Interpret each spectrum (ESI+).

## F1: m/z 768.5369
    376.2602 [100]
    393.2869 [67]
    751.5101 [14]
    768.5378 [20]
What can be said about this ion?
Tentatively CC(C)(C)C(=O)Nc1cc(NC(=O)C(C)(C)C)cc(NC(=O)C(C)(C)C)c1 (C21H33N3O3, [2M+NH4]+). This ion alone may not settle the call. Elutes at 0.6 min.
Peak assignments: 376.2602 C21H34N3O3+; 393.2869 C21H37N4O3+; 751.5101 C42H67N6O6+ (NH3 lost); 768.5378 C42H70N7O6+ precursor

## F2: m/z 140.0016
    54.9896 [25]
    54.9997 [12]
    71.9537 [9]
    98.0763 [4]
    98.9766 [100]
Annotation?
Reads as inorganic or metal-containing ion. Elutes at 0.9 min.

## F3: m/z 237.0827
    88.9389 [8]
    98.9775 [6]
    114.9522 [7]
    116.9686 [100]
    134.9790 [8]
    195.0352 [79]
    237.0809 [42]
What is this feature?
Reads as calcium adduct ion (CaC8H21O3S+). Elutes at 0.9 min.

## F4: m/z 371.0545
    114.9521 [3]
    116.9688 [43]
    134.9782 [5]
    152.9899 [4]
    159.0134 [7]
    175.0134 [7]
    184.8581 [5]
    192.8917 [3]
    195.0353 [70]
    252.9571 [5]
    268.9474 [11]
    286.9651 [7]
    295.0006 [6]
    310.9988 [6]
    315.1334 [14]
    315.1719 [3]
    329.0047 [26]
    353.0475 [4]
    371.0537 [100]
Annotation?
Reads as metal adduct ion. Elutes at 0.9 min.

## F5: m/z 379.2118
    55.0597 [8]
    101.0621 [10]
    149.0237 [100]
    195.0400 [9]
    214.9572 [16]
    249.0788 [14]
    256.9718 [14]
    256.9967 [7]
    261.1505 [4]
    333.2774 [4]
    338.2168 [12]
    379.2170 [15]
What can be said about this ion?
Ion C21H31O6+, likely [M+H]+ of C21H30O6; structure open. A better scan would help confirm this. Elutes at 1.0 min.
Peak assignments: 149.0237 C8H5O3+

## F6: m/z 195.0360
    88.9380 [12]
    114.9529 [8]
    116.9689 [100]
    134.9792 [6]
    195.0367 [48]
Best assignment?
Reads as inorganic or metal-containing ion. Elutes at 1.0 min.

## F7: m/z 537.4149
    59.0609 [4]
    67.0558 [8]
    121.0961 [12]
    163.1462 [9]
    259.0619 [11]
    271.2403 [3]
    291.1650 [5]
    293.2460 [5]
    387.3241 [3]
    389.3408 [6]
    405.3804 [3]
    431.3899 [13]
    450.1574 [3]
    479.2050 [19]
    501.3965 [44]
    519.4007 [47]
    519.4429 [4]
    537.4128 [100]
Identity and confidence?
Best ion formula, uncertain: C32H57O6+. Elutes at 1.2 min.

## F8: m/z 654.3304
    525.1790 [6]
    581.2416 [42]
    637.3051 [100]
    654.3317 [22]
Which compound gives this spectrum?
Tentatively CC(C)(C)c1ccc(OP2(=O)OCC3(CO2)COP(=O)(Oc2ccc(C(C)(C)C)cc2C(C)(C)C)OC3)c(C(C)(C)C)c1 (C33H50O8P2, [M+NH4]+). Elutes at 2.8 min.
Peak assignments: 525.1790 C25H35O8P2+ (C8H19N lost); 581.2416 C29H43O8P2+ (C4H11N lost); 637.3051 C33H51O8P2+ (NH3 lost); 654.3317 C33H54NO8P2+ precursor
Ranked candidates for C33H50O8P2 [M+NH4]+: CC(C)(C)c1ccc(OP2(=O)OCC3(CO2)COP(=O)(Oc2ccc(C(C)(C)C)cc2C(C)(C)C)OC3)c(C(C)(C)C)c1 (0.63); other (0.37)

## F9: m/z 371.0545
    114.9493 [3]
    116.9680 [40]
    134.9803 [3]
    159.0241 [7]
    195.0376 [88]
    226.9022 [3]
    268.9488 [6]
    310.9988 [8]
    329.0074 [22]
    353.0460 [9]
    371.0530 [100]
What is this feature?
Reads as metal adduct ion. Elutes at 2.9 min.

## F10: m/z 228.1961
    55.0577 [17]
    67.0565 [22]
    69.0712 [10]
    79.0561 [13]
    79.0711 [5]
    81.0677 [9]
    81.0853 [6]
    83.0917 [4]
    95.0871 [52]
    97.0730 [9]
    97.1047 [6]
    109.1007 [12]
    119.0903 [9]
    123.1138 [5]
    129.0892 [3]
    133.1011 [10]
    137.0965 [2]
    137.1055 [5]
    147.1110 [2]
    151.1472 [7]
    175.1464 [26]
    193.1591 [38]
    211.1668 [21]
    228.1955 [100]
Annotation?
The ion is C13H26NO2+. A better scan would help confirm this. Elutes at 3.0 min.

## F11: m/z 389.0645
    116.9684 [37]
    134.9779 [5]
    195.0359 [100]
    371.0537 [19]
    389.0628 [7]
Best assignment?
Possibly a dimer of the ion at 195.0359. Neutral losses: H2O to 371.0537. Elutes at 3.1 min.

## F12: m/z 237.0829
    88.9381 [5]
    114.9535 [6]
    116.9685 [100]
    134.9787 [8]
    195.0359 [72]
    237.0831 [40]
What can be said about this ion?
Reads as calcium adduct ion (CaC8H21O3S+). Elutes at 3.2 min.

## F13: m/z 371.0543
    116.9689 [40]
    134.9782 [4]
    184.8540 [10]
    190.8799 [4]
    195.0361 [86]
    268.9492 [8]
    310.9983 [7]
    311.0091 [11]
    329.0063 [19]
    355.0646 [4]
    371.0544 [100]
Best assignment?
Reads as metal adduct ion. Elutes at 3.2 min.

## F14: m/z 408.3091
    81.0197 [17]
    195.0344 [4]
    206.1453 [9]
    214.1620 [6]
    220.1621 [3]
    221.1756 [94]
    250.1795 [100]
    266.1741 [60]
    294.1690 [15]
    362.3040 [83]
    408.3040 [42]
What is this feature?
Best ion formula, uncertain: C24H42NO4+. A better scan would help confirm this. Elutes at 3.3 min.
Peak assignments: 221.1756 C11H25O4+ (C13H17N lost); 250.1795 C15H24NO2+ (C9H18O2 lost); 266.1741 C15H24NO3+ (C9H18O lost); 294.1690 C16H24NO4+ (C8H18 lost); 362.3040 C23H40NO2+ (CH2O2 lost)

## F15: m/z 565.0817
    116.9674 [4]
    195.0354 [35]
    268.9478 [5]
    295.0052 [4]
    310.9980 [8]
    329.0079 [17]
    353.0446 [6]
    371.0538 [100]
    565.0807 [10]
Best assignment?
Ranked ion formulas (unconfirmed): C16H27N2O16P2+ 0.42; C27H22N2O8PS+ 0.10. Elutes at 5.0 min.

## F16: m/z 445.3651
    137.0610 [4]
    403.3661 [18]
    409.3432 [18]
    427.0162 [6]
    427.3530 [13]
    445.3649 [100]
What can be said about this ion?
Ranked ion formulas (unconfirmed): C24H49N2O5+ 0.59. Top candidate: [M+H]+ of C24H48N2O5. Assuming C24H49N2O5+: fragment formulas: 427.3530 C24H47N2O4+, 409.3432 C24H45N2O3+. Elutes at 5.2 min.

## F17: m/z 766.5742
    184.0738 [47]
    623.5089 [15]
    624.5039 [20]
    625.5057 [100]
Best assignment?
Best ion formula, uncertain: C44H81NO7P+. A better scan would help confirm this. Elutes at 6.2 min.

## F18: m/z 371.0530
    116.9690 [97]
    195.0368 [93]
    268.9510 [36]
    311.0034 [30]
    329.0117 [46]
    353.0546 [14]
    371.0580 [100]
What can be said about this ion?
Reads as metal adduct ion. Elutes at 7.4 min.

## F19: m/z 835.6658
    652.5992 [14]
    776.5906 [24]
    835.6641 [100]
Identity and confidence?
Probably SM 42:2;O2, C47H93N2O6P, as [M+Na]+. Elutes at 7.7 min.
Peak assignments: 652.5992 C42H79NNaO2+ (C5H14NO4P lost); 776.5906 C44H84NNaO6P+ (C3H9N lost); 835.6641 C47H93N2NaO6P+ precursor

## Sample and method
Species named by the depositors: Homo sapiens/Rattus norvegicus
Method: QTOF positive mode
Project: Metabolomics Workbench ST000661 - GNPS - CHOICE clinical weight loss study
